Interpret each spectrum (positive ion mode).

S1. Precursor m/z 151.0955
# Big peaks (50-100%)
89.0600 [C4H9O2+ (loss of C2H6O2)],95.0604
What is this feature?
[M+H]+ of C6H14O4; best candidate, uncertain: Triethylene glycol, OCCOCCOCCO. Another ion of the same compound would help confirm this. Retention 3.3 min. Collision energy 20.

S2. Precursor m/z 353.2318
# Big peaks (50-100%)
79.0549 [C6H7+],81.0703 [C6H9+],103.0393 [C4H7O3+],107.0499 [C7H7O+],109.0655 [C7H9O+],121.0653 [C8H9O+],137.0600 [C8H9O2+],351.2152
# Mid-size peaks (15-50%)
87.0444 [C4H7O2+],91.0541 [C7H7+],93.0696 [C7H9+],95.0865 [C7H11+],99.0450 [C5H7O2+],105.0698 [C8H9+],115.0398 [C5H7O3+],117.0547 [C5H9O3+],125.0597 [C7H9O2+],131.0857 [C10H11+],149.0586 [C9H9O2+],151.1118 [C10H15O+],155.0707 [C8H11O3+ (loss of C12H22O2)],159.0796 [C11H11O+ (loss of C9H22O4)],161.0960 [C11H13O+ (loss of C9H20O4)],177.0902 [C11H13O2+ (loss of C9H20O3)],235.1662,315.1951,333.2069,339.2002
What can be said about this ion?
Tentative composition C20H33O5+. Retention 2.9 min. Collision energy 20.

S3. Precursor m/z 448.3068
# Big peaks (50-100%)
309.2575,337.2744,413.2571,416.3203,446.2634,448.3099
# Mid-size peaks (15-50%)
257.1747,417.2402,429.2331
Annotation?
Tentative composition C26H42NO5+. Another ion of the same compound would help confirm this. Retention 3.2 min. Collision energy 20.

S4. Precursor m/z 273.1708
# Big peaks (50-100%)
123.0802 [C8H11O+ (loss of C6H14O4)],151.0741
# Mid-size peaks (15-50%)
79.0555 [C6H7+ (loss of C8H18O5)],95.0859 [C7H11+ (loss of C7H14O5)],105.0713 [C8H9+ (loss of C6H16O5)],139.0746 [C8H11O2+ (loss of C6H14O3)],167.0697,169.0858 [C9H13O3+ (loss of C5H12O2)],187.0952 [C9H15O4+ (loss of C5H10O)]
Which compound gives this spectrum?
Tentative composition C14H25O5+. This scan alone may not settle the call. Retention 2.9 min. Collision energy 20.

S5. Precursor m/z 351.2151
# Big peaks (50-100%)
71.0858 [C5H11+],99.0809 [C6H11O+],109.0651 [C7H9O+],151.1110 [C10H15O+],351.2175 [precursor]
# Mid-size peaks (15-50%)
81.0698 [C6H9+],93.0704 [C7H9+],107.0497 [C7H7O+],115.0390 [C5H7O3+],121.0647 [C8H9O+],149.0594 [C9H9O2+],167.0699 [C9H11O3+ (loss of C11H20O2)],315.1985 [C20H27O3+ (loss of 2 H2O)],333.2069 [C20H29O4+ (loss of H2O)]
# Small peaks (0-15%)
69.0695 [C5H9+],79.0546 [C6H7+],81.0340 [C5H5O+],83.0493 [C5H7O+],87.0447 [C4H7O2+],91.0551 [C7H7+],95.0492 [C6H7O+],95.0859 [C7H11+],101.0606 [C5H9O2+],105.0706 [C8H9+],111.0443 [C6H7O2+],133.0636 [C9H9O+],203.1422 [C14H19O+ (loss of C6H12O4)],219.1007 [C13H15O3+ (loss of C7H16O2)]
Annotation?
Ion C20H31O5+, likely [M+H]+ of C20H30O5; structure open. Retention 3.1 min. Collision energy 20.
Structure candidates for C20H30O5 [M+H]+, most likely first: 26% 15-dehydro-prostaglandin I2, CCCCCC(=O)C=CC1C(O)CC2OC(=CCCCC(=O)O)CC21; 3% CCCCCC(=O)CCC1=C(CC2OC2CCCC(=O)O)C(=O)CC1 (in silico); 71% something else

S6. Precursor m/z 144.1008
# Big peaks (50-100%)
126.0914 [C7H12NO+ (loss of H2O)]
# Mid-size peaks (15-50%)
69.0338 [C4H5O+ (loss of C3H9NO)],144.1021 [precursor]
Which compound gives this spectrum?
Ion formula C7H14NO2+; adduct and structure open. Retention 3.1 min. Collision energy 20.

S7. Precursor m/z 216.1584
# Big peaks (50-100%)
69.0700 [C5H9+ (loss of C6H13NO3)],97.0646 [C6H9O+ (loss of C5H13NO2)],114.0911 [C6H12NO+ (loss of C5H10O2)],135.1157 [C10H15+ (loss of CH7NO3)],153.1265 [C10H17O+ (loss of CH5NO2)],198.1483 [C11H20NO2+ (loss of H2O)]
What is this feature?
Ion C11H22NO3+, likely [M+H]+ of C11H21NO3; structure open. Retention 3.1 min. Collision energy 20.

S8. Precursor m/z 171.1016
# Big peaks (50-100%)
79.0548 [C6H7+ (loss of C3H8O3)],93.0693 [C7H9+ (loss of C2H6O3)],107.0858 [C8H11+ (loss of CH2O2 + H2O)],153.0902 [C9H13O2+ (loss of H2O)]
# Mid-size peaks (15-50%)
91.0538 [C7H7+ (loss of C2H8O3)],95.0493 [C6H7O+ (loss of C3H8O2)]
What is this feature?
Ion C9H15O3+, likely [M+H]+ of C9H14O3; structure open. Retention 3.3 min. Collision energy 20.

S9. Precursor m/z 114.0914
# Big peaks (50-100%)
114.0911 [precursor]
# Small peaks (0-15%)
69.0706 [C5H9+ (loss of CH3NO)],79.0549 [C6H7+ (loss of H2O + NH3)],96.0806 [C6H10N+ (loss of H2O)]
What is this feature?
Likely Caprolactam, OC1=NCCCCC1 (C6H11NO, [M+H]+). Retention 3.0 min. Collision energy 20.
Structure candidates for C6H11NO [M+H]+, most likely first: 70% Caprolactam, OC1=NCCCCC1; 30% something else

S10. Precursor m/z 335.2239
# Big peaks (50-100%)
81.0706 [C6H9+],203.1415 [C14H19O+ (loss of C6H12O3)],255.1126,283.1069,301.1188,335.2215 [precursor]
# Mid-size peaks (15-50%)
79.0544 [C6H7+],83.0852 [C6H11+],91.0547 [C7H7+],93.0705 [C7H9+],95.0865 [C7H11+],117.0703 [C9H9+],131.0859 [C10H11+],241.0984
What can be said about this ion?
Tentative composition C20H31O4+. This spectrum alone may not be enough to confirm it. Retention 2.9 min. Collision energy 20.
Structure candidates for C20H32O5 [M+H-H2O]+, most likely first: 10% 15-keto Prostaglandin E1, CCCCCC(=O)C=CC1C(O)CC(=O)C1CCCCCCC(=O)O; 90% something else

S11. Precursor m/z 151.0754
# Big peaks (50-100%)
105.0706 [C8H9+ (loss of CH2O2)],123.0802 [C8H11O+ (loss of CO)]
What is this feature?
Ion formula C9H11O2+; adduct and structure open. Retention 2.8 min. Collision energy 20.

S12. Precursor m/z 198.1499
# Big peaks (50-100%)
86.0963 [C5H12N+ (loss of C6H8O2)],128.1068 [C7H14NO+ (loss of C4H6O)],145.1326
# Mid-size peaks (15-50%)
81.0697 [C6H9+ (loss of C5H11NO2)],159.1481
Annotation?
Tentative composition C11H20NO2+. Another ion of the same compound would help confirm this. Retention 3.1 min. Collision energy 20.

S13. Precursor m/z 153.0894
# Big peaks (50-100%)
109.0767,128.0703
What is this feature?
Ion formula C9H13O2+; adduct and structure open. This scan alone may not settle the call. Some main peaks are unassigned, so the spectrum may be mixed. Retention 3.1 min. Collision energy 20.

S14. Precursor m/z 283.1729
# Big peaks (50-100%)
89.0598 [C4H9O2+ (loss of C8H18O5)],133.0861 [C6H13O3+ (loss of C6H14O4)]
# Mid-size peaks (15-50%)
67.0540 [C5H7+]
Identity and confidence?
Likely Hexaethylene glycol, OCCOCCOCCOCCOCCOCCO or a close isomer (C12H26O7, [M+H]+). Retention 2.8 min. Collision energy 20.
Structure candidates for C12H26O7 [M+H]+, most likely first: 30% Hexaethylene glycol, OCCOCCOCCOCCOCCOCCO; 70% something else

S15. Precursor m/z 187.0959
# Big peaks (50-100%)
95.0862 [C7H11+ (loss of C2H4O4)],101.0605 [C5H9O2+ (loss of C4H6O2)],111.0447 [C6H7O2+ (loss of C3H8O2)],123.0797 [C8H11O+ (loss of CH2O2 + H2O)],137.0585 [C8H9O2+ (loss of CH6O2)]
# Mid-size peaks (15-50%)
81.0705 [C6H9+ (loss of C3H6O4)],83.0500 [C5H7O+ (loss of C4H8O3)],105.0707 [C8H9+ (loss of CH6O4)],109.0652 [C7H9O+ (loss of C2H6O3)],110.0606,151.0751 [C9H11O2+ (loss of 2 H2O)],187.0948 [precursor]
What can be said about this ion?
Ion C9H15O4+, likely [M+H]+ of C9H14O4; structure open. Retention 2.9 min. Collision energy 20.

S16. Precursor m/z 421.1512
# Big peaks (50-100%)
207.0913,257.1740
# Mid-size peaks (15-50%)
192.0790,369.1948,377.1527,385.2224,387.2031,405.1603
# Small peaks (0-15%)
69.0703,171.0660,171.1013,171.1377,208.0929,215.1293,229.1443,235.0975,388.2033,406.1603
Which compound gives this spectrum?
Likely Losartan Carboxaldehyde, CCCCc1nc(Cl)c(C=O)n1Cc1ccc(-c2ccccc2-c2nn[nH]n2)cc1 (C22H21ClN6O, [M+H]+). Retention 3.0 min. Collision energy 20.

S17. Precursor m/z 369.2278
# Big peaks (50-100%)
99.0450 [C5H7O2+],99.0817 [C6H11O+],117.0547 [C5H9O3+],203.1422 [C14H19O+ (loss of C6H14O5)],333.2081 [C20H29O4+ (loss of 2 H2O)],351.2184 [C20H31O5+ (loss of H2O)]
# Mid-size peaks (15-50%)
69.0713 [C5H9+],71.0503 [C4H7O+],71.0860 [C5H11+],81.0703 [C6H9+],87.0445 [C4H7O2+],89.0594 [C4H9O2+],91.0547 [C7H7+],95.0865 [C7H11+],105.0713 [C8H9+],107.0501 [C7H7O+],107.0864 [C8H11+],109.0653 [C7H9O+],115.0392 [C5H7O3+],121.0650 [C8H9O+],131.0852 [C10H11+],151.1125 [C10H15O+],301.2165,315.1967 [C20H27O3+ (loss of 3 H2O)],319.2267,353.2212
What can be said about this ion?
Tentative composition C20H33O6+. Retention 3.0 min. Collision energy 20.

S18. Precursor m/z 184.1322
# Big peaks (50-100%)
89.0598
# Mid-size peaks (15-50%)
79.0546 [C6H7+ (loss of C4H11NO2)],95.0863 [C7H11+ (loss of C3H7NO2)],123.0805 [C8H11O+ (loss of C2H7NO)],184.1314 [precursor]
Which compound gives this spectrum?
Tentative composition C10H18NO2+. Retention 3.0 min. Collision energy 20.

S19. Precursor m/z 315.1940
# Big peaks (50-100%)
315.1958 [precursor]
# Mid-size peaks (15-50%)
87.0446 [C4H7O2+],91.0545 [C7H7+],107.0493 [C7H7O+],115.0389 [C5H7O3+],117.0697 [C9H9+ (loss of C11H18O3)],129.0696 [C10H9+ (loss of C10H18O3)],143.0861 [C11H11+ (loss of C9H16O3)]
# Small peaks (0-15%)
69.0703 [C5H9+],79.0549 [C6H7+],81.0692 [C6H9+],105.0703 [C8H9+],121.0650 [C8H9O+ (loss of C12H18O2)],131.0851 [C10H11+ (loss of C10H16O3)],155.0845 [C12H11+ (loss of C8H16O3)],159.0796 [C11H11O+ (loss of C9H16O2)],167.0688 [C9H11O3+ (loss of C11H16)],181.1002 [C14H13+ (loss of C6H14O3)],185.0931,199.1088,297.1864 [C20H25O2+ (loss of H2O)]
Annotation?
Tentative composition C20H27O3+. Retention 3.2 min. Collision energy 20.
Structure candidates for C20H26O3 [M+H]+, most likely first: 11% C#CC1(O)CCC2C3CC(O)C4=CC(=O)CCC4C3CCC21C; 11% C#CC1(O)CCC2C3CCC4=CC(=O)CCC4(O)C3CCC21C; 7% 15-deoxyprostaglandin J3, CCC=CCC=CC=C1C(=O)C=CC1CC=CCCCC(=O)O; 71% something else

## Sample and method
Organism: Homo sapiens
Instrument: Bruker Impact II QqTOF
Study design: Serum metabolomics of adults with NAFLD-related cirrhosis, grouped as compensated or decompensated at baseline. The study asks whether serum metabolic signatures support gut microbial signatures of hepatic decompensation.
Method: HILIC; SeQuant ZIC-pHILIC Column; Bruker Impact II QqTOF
Material: serum
Clinical group: compensated NAFLD-related cirrhosis
Sample: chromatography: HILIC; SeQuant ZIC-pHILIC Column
Data set: Cirrhosis-related metabolomics study
